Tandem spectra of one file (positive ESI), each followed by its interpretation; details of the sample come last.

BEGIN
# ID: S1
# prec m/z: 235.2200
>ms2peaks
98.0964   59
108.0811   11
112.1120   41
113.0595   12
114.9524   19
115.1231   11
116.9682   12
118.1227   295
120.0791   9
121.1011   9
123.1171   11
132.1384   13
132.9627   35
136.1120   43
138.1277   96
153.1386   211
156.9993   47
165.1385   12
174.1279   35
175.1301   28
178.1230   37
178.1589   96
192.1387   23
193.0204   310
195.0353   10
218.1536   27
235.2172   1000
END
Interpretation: Not annotated. RT 4905 s.

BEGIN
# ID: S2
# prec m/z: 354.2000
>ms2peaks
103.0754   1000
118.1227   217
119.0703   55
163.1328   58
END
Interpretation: Small ions: 163.1328 C8H19O3+, 119.0703 C5H11O3+, 118.1227 C6H16NO+. Formula candidates: C17H28N3O5+ (100% of fragment height). RT 5288 s.

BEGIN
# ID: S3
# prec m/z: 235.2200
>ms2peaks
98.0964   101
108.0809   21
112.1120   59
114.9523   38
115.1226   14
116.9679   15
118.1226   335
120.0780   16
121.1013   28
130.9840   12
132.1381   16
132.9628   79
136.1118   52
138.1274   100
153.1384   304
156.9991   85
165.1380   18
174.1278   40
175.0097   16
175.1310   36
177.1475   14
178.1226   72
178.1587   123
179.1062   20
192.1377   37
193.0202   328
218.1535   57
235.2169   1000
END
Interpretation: No annotation. RT 5341 s.

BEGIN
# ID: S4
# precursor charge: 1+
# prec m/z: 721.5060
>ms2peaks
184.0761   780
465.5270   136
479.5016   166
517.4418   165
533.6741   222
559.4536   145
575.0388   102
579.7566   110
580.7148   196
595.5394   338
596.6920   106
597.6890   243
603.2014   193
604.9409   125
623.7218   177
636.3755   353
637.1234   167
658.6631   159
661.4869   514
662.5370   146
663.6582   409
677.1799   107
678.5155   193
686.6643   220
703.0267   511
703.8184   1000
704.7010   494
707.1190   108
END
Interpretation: Losses from the precursor: C2H4O2 to 661.4869, C6H10O5 to 559.4536. RT 5182 s.

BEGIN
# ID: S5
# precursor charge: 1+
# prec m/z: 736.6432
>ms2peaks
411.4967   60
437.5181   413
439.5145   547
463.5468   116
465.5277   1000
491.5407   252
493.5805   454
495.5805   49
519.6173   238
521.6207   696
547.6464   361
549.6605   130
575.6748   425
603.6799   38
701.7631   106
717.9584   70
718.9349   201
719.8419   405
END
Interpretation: Tentative composition C45H86NO6+. RT 4015 s.

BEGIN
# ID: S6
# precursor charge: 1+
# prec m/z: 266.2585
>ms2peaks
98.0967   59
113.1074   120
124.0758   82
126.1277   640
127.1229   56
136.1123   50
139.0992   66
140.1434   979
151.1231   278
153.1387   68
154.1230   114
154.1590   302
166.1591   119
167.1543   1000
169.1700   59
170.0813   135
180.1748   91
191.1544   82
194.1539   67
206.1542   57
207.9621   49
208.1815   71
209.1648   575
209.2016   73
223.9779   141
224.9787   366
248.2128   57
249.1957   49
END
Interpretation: Small ions: 169.1700 C10H21N2+, 167.1543 C10H19N2+, 166.1591 C11H20N+, 154.1590 C10H20N+, 153.1387 C9H17N2+, 151.1231 C9H15N2+, 140.1434 C9H18N+, 136.1123 C9H14N+, 127.1229 C7H15N2+, 126.1277 C8H16N+, 113.1074 C6H13N2+, 98.0967 C6H12N+. Formula candidates: C16H32N3+ (62% of fragment height). RT 5293 s.

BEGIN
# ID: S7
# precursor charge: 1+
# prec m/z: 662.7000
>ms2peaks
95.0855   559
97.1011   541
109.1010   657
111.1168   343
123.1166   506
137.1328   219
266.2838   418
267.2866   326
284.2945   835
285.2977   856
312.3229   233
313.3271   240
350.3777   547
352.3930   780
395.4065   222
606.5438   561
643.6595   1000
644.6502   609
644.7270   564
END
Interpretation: Small ions: 137.1328 C10H17+, 123.1166 C9H15+, 111.1168 C8H15+, 109.1010 C8H13+, 97.1011 C7H13+, 95.0855 C7H11+. RT 3993 s.

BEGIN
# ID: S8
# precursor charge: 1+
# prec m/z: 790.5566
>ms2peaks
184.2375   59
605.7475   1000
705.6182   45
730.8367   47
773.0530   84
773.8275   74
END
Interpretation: Tentative composition C42H81NO10P+. A better scan would help confirm this. Some main peaks are unassigned, so the spectrum may be mixed. RT 4937 s.

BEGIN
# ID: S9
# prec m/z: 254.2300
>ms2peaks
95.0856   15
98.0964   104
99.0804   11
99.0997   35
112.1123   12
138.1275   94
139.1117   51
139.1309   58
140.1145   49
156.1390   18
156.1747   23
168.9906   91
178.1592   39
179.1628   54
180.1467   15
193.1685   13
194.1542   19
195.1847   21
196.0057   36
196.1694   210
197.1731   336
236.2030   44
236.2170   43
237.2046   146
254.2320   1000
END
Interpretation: Tentative composition C15H29N2O+. What was isolated is the M+1 isotope of that ion. RT 5300 s.

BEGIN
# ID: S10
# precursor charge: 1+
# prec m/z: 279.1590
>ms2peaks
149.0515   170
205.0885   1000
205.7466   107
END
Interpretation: Tentative composition C16H23O4+. A better scan would help confirm this. Some main peaks are unassigned, so the spectrum may be mixed. RT 4907 s.

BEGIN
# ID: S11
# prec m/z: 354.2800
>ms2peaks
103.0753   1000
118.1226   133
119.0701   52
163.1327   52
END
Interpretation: Small ions: 163.1327 C8H19O3+, 119.0701 C5H11O3+, 118.1226 C6H16NO+. RT 4652 s.

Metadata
Species: Homo sapiens
MS platform: LTQ Orbitrap Velos
Treatment: mock infection
Time: 24 h
Material: primary human airway epithelial cells
Method: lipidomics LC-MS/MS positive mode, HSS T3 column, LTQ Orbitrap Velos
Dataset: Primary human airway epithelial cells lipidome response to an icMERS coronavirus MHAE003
